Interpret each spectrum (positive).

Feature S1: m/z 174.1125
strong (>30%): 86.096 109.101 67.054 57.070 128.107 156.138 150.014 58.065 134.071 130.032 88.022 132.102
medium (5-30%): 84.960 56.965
C8H16NO3+; most likely C8H15NO3 as [M+H]+. No structure assigned. RT = 302 s

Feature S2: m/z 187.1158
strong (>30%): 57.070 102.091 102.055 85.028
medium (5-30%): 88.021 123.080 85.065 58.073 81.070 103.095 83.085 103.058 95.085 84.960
C9H16NO3+; most likely C9H15NO3 as [M+H]+. No structure assigned. What was isolated is the M+1 isotope of that ion. (p = 0.77). RT = 303 s

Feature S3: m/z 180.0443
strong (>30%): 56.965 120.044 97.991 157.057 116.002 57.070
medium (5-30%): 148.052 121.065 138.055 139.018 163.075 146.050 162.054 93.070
Likely calcium adduct ion: CaC6H10N3O+. A better scan would help confirm this. (p = 0.88). RT = 305 s

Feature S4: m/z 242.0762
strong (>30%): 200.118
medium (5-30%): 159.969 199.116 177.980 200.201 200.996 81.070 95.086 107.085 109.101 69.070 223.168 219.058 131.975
Unassigned. RT = 306 s

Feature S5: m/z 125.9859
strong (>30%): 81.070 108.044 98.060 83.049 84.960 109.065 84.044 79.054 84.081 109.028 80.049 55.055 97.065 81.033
Unassigned. RT = 307 s

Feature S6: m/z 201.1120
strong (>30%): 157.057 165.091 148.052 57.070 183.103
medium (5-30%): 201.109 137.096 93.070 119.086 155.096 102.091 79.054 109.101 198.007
C10H17O4+; most likely C10H16O4 as [M+H]+. No structure assigned. RT = 307 s

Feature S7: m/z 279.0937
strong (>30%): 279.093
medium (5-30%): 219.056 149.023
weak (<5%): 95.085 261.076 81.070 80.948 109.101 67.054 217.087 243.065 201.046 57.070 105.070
Best ion formula, uncertain: C18H16OP+. RT = 309 s

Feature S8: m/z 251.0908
strong (>30%): 191.070 [C11H11O3+] 251.091 [C13H15O5+ precursor] 233.080 [C13H13O4+] 59.049 [C3H7O+] 205.085 [C12H13O3+] 80.948 210.076
medium (5-30%): 168.065 177.091 [C11H13O2+] 233.154 173.060 [C11H9O2+] 95.086 [C7H11+] 209.098 57.070 [C4H9+]
[M+H]+ of C13H14O5, probably Citrinin, CC1=C2C(=COC(C)C2C)C(=O)C(C(=O)O)=C1O. (p = 0.81). RT = 310 s.
Candidates for C13H14O5 [M+H]+, with the chance of each: 0.81 Citrinin, CC1=C2C(=COC(C)C2C)C(=O)C(C(=O)O)=C1O; 0.19 something else

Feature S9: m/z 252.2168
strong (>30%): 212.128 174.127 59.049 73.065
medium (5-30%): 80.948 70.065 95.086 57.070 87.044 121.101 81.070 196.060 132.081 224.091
Best ion formula, uncertain: C12H30NO4+. RT = 314 s

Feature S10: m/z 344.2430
strong (>30%): 344.244 [C18H34NO5+ precursor] 102.091 [C5H12NO+] 240.233 244.153 [C12H22NO4+]
medium (5-30%): 123.117 [C9H15+] 109.101 [C8H13+] 325.254 95.016 241.234 62.060 [C2H8NO+] 271.078 189.164 [C14H21+] 133.086 101.024 [C4H5O3+]
Best ion formula, uncertain: C18H34NO5+. (p = 0.82). RT = 315 s

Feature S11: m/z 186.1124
strong (>30%): 57.070 [C4H9+] 102.091 [C5H12NO+] 102.055 [C4H8NO2+] 85.028 [C4H5O2+]
medium (5-30%): 81.070 [C6H9+] 121.101 85.065 [C5H9O+] 167.106 88.021 123.080 [C8H11O+] 123.117
weak (<5%): 67.054 [C5H7+] 95.085 [C7H11+] 125.060 [C7H9O2+]
C9H16NO3+; most likely C9H15NO3 as [M+H]+. No structure assigned. (p = 0.83). RT = 315 s.
Candidates for C9H15NO3 [M+H]+, with the chance of each: 0.07 CC(=O)CC(=O)NC(=O)CC(C)C (in silico); 0.06 2-methyl-N-(3-oxobutanoyl)butanamide, CCC(C)C(=O)NC(=O)CC(C)=O; 0.04 N-(3-oxobutanoyl)pentanamide, CCCCC(=O)NC(=O)CC(C)=O; 0.83 something else

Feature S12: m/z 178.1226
strong (>30%): 178.122 [C11H16NO+ precursor] 119.049 [C8H7O+]
medium (5-30%): 58.065 [C3H8N+] 57.034 [C3H5O+] 91.054 [C7H7+]
weak (<5%): 161.060 160.039 151.075 88.021 133.065 [C9H9O+] 138.055 137.059 160.075 136.076 [C8H10NO+]
The ion is C11H16NO+. A better scan would help confirm this. (p = 0.94). RT = 317 s.
Candidates for C11H16NO [M]+, with the chance of each: 0.20 (2-formylphenyl)methyl-trimethylazanium, C[N+](C)(C)Cc1ccccc1C=O; 0.03 trimethyl(phenacyl)azanium, C[N+](C)(C)CC(=O)c1ccccc1; 0.77 something else

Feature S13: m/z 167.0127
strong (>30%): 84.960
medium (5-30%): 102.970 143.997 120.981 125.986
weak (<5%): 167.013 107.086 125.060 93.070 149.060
Reads as inorganic or metal-containing ion. (p = 0.80). RT = 317 s

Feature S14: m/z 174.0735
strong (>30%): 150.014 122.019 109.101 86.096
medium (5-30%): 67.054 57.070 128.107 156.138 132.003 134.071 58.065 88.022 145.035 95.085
Low-mass fragments fit 58.065 C3H8N+. RT = 319 s

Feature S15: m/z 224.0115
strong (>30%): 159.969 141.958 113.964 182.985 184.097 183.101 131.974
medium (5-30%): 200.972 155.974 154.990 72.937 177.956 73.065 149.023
Likely iron adduct ion: FeC7H10N3O2+. (p = 0.90). RT = 320 s

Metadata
Instrument: Q Exactive
Method: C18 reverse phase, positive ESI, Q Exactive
Run type: blank
Title: Chemical and Genetic Fungal Diversity
Tags: LCMS, ALTERNARIA
Accession: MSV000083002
